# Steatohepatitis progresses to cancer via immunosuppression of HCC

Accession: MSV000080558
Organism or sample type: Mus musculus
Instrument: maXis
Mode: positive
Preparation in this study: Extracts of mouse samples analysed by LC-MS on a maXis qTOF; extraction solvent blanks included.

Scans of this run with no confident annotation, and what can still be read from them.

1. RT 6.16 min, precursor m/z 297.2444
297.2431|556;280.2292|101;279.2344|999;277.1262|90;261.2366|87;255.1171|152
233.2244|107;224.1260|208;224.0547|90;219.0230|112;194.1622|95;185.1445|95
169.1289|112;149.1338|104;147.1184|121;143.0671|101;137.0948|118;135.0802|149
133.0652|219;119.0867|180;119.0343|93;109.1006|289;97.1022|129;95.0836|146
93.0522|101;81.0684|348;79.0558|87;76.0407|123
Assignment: Ion formula probably C18H33O3+.
Peaks:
  297.2431 = C18H33O3+ (precursor)
  279.2344 = C18H31O2+ loss of H2O
  149.1338 = C11H17+
  147.1184 = C11H15+
  135.0802 = C9H11O+
  133.0652 = C9H9O+
  119.0867 = C9H11+
  109.1006 = C8H13+
  97.1022 = C7H13+
  79.0558 = C6H7+

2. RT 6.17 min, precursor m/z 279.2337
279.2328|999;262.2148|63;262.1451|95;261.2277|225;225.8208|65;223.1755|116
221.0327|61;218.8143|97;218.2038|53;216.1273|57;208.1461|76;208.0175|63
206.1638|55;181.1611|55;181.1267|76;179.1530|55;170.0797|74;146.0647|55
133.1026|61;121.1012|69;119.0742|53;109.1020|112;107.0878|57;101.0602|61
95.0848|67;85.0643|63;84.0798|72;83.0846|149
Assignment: Low-mass fragments fit 133.1026 C10H13+, 109.1020 C8H13+.

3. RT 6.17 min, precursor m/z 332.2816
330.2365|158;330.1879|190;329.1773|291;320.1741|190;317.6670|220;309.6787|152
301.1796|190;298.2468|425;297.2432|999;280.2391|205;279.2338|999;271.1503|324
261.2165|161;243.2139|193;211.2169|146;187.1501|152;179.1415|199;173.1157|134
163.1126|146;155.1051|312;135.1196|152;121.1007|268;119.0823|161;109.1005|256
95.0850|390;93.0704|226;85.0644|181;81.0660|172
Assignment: The ion is C18H38NO4+. This scan alone may not settle the call.

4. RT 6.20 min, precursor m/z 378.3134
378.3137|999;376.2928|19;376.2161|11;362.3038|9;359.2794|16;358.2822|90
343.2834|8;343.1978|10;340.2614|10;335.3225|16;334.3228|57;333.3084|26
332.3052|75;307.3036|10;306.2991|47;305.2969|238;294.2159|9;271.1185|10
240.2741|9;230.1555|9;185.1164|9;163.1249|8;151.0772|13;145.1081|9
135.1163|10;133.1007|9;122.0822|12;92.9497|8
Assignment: C22H40N3O2+; most likely C22H39N3O2 as [M+H]+. No structure assigned. Likely class: Carboxylic acids and derivatives. This scan alone may not settle the call.
Peaks:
  378.3137 = C22H40N3O2+ (precursor)
  334.3228 = C21H40N3+ loss of CO2
  332.3052 = C21H38N3+ loss of CH2O2
  305.2969 = C20H37N2+ loss of C2H3NO2
  151.0772 = C9H11O2+
  135.1163 = C10H15+
Possible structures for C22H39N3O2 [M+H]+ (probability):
  CCCCCCCCCCCCCCCC1NC(C(=O)O)Cc2[nH]cnc21 (in silico): 0.17
  something else: 0.83

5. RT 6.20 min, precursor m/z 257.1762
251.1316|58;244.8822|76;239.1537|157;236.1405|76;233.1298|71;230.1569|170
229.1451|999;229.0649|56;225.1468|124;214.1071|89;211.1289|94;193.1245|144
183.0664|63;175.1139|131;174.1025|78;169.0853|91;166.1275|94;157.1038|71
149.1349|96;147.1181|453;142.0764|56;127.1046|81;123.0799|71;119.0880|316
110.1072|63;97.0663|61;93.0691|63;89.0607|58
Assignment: Ion formula probably C14H25O4+. This scan alone may not settle the call.
Peaks:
  229.1451 = C12H21O4+ loss of C2H4
  193.1245 = C12H17O2+ loss of C2H8O2
  175.1139 = C12H15O+ loss of C2H10O3
  169.0853 = C9H13O3+ loss of C5H12O
  147.1181 = C11H15+
  123.0799 = C8H11O+
  97.0663 = C6H9O+
  93.0691 = C7H9+

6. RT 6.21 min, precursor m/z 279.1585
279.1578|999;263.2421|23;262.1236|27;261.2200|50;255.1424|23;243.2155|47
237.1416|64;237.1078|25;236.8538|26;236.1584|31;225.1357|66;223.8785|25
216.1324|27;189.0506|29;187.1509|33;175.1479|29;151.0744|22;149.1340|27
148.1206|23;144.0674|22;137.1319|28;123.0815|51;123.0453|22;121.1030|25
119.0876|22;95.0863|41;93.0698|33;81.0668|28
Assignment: Ion formula probably C14H24NaO4+. This ion alone may not settle the call.

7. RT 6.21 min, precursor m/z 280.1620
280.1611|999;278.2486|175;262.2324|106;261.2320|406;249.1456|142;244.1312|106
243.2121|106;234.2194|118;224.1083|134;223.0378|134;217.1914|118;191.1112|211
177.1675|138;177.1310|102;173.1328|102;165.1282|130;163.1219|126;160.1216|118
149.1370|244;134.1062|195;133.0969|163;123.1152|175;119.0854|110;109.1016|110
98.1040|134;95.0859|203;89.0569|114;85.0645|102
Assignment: Low-mass fragments fit 133.0969 C5H13N2O2+, 109.1016 C8H13+, 95.0859 C7H11+.

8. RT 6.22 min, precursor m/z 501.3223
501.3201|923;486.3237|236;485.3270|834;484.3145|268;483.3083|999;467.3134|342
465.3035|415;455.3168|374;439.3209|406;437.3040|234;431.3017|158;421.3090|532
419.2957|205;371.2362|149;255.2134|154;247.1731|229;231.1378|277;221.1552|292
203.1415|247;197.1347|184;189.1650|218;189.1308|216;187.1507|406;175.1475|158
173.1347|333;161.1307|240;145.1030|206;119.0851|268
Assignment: C30H45O6+; most likely C30H44O6 as [M+H]+. No structure assigned.
Peaks:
  501.3201 = C30H45O6+ (precursor)
  483.3083 = C30H43O5+ loss of H2O
  465.3035 = C30H41O4+ loss of 2 H2O
  455.3168 = C29H43O4+ loss of CH2O2
  439.3209 = C29H43O3+ loss of CH2O3
  437.3040 = C29H41O3+ loss of CH2O2 + H2O
  421.3090 = C29H41O2+ loss of CH4O4
  419.2957 = C29H39O2+ loss of CH6O4
  371.2362 = C27H31O+
  255.2134 = C19H27+
  231.1378 = C15H19O2+
  221.1552 = C14H21O2+
  197.1347 = C15H17+
  189.1650 = C14H21+
  175.1475 = C13H19+
  173.1347 = C13H17+
  145.1030 = C11H13+
  119.0851 = C9H11+

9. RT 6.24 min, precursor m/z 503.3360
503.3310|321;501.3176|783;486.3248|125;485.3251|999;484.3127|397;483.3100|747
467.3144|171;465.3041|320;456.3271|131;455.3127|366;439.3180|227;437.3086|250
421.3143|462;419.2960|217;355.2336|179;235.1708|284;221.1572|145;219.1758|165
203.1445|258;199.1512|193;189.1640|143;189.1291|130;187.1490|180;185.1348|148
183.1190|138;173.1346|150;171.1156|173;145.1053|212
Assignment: Ion formula probably C30H47O6+.
Peaks:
  485.3251 = C30H45O5+ loss of H2O
  467.3144 = C30H43O4+ loss of 2 H2O
  437.3086 = C29H41O3+ loss of CH6O3
  421.3143 = C29H41O2+ loss of CH6O4
  419.2960 = C29H39O2+ loss of CH8O4
  235.1708 = C15H23O2+
  219.1758 = C15H23O+
  203.1445 = C14H19O+
  189.1640 = C14H21+
  189.1291 = C13H17O+
  187.1490 = C14H19+
  185.1348 = C14H17+
  183.1190 = C14H15+
  173.1346 = C13H17+

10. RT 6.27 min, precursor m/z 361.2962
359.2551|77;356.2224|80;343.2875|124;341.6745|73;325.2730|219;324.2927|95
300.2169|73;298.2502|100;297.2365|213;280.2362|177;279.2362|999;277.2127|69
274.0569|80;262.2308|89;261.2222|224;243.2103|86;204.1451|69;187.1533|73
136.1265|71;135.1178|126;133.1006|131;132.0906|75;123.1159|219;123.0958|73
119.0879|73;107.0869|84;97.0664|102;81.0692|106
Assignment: Ion formula probably C20H41O5+. Much of the strong signal is not assigned to this ion.

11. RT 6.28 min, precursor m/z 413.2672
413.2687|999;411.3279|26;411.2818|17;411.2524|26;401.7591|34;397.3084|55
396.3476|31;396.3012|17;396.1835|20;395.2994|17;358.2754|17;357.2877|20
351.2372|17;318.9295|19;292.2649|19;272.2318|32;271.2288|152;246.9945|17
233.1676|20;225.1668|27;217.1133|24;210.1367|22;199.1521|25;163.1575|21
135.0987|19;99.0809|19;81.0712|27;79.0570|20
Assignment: Ion formula probably C24H38NaO4+. This scan alone may not settle the call.

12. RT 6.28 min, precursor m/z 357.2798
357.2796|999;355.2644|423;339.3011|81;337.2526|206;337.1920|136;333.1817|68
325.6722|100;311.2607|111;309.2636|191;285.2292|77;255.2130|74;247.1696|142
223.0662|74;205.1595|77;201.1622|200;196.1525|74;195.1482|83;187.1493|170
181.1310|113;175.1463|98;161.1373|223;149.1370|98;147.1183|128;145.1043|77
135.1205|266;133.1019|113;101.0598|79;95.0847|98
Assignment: Ion formula probably C24H37O2+.

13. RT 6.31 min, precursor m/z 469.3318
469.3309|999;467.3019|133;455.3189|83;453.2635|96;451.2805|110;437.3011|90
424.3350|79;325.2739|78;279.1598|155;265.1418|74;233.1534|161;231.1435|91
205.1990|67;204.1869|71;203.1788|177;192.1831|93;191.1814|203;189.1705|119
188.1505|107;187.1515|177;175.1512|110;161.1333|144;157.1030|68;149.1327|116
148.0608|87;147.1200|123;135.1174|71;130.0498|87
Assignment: Ion formula probably C30H45O4+.

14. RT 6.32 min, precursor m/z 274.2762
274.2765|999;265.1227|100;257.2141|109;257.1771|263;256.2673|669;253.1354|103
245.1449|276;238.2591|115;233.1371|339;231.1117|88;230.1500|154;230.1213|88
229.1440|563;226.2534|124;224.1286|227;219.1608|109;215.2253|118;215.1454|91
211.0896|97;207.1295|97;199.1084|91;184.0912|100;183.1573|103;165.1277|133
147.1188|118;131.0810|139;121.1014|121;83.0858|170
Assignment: The ion is C16H36NO2+. This scan alone may not settle the call. Much of the strong signal is not assigned to this ion.

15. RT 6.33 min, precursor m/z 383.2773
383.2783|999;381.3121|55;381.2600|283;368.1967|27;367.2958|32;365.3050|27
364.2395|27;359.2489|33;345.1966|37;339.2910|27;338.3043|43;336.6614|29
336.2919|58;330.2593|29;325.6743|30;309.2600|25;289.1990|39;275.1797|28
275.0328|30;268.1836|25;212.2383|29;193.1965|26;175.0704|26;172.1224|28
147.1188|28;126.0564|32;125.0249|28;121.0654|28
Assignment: Ion formula probably C20H40NaO5+. This ion alone may not settle the call.

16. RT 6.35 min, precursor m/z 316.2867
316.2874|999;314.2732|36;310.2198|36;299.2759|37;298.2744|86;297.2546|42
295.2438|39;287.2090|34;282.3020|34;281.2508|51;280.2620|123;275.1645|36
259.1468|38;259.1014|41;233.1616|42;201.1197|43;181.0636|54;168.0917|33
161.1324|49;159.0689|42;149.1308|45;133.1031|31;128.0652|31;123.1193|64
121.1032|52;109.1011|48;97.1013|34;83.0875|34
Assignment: Ion formula probably C18H38NO3+.

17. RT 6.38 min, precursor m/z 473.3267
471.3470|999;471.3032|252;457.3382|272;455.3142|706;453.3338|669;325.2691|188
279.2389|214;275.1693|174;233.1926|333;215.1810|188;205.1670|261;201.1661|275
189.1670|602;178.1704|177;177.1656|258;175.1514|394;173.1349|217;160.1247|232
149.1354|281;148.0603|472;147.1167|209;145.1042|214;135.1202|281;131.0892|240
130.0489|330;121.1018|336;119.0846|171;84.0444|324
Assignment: Losses from the precursor: H2O to 455.3142. Low-mass fragments fit 121.1018 C9H13+.

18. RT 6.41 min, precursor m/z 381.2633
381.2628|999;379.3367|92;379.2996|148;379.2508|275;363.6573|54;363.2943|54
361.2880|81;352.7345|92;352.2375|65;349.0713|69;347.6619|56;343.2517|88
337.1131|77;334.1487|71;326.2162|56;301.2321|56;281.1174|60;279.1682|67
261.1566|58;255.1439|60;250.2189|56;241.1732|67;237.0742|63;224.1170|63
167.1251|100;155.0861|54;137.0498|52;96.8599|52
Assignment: Ion formula probably C22H37O5+. This scan alone may not settle the call.

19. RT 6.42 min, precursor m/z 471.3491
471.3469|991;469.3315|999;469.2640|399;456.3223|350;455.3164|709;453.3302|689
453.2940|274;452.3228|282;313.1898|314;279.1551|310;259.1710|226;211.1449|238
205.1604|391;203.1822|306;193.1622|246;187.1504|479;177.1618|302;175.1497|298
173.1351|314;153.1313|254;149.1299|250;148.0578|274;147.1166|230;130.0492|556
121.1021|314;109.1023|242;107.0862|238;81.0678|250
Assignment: The ion is C30H47O4+.
